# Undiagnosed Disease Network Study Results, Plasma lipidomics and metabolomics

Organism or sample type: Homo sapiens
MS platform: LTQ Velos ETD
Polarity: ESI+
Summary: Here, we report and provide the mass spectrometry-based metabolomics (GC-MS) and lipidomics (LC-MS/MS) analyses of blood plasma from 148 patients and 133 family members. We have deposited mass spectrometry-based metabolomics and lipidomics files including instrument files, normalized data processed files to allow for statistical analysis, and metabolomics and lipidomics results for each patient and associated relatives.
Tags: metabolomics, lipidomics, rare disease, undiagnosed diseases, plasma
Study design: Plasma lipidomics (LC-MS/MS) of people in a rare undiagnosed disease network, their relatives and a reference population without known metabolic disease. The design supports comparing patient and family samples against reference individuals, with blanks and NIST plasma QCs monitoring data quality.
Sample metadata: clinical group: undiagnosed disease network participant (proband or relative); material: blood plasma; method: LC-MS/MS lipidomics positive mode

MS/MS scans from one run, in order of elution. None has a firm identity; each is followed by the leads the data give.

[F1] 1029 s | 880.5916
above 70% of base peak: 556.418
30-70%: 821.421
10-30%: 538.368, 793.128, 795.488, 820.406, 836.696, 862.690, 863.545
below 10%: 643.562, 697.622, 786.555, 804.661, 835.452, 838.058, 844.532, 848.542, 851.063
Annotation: Ion formula probably C45H87NO13P+. A better scan would help confirm this.

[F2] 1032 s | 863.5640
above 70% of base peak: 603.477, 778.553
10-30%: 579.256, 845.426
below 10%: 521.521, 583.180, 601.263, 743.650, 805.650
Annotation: Ion C45H84O13P+, likely [M+H]+ of C45H83O13P; structure open. A better scan would help confirm this.
Annotated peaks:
m/z 579.256 C26H44O12P+
m/z 603.477 C34H68O6P+

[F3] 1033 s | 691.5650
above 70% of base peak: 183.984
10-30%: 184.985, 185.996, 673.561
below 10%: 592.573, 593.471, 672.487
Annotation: Likely inorganic or metal-containing ion. A better scan would help confirm this.
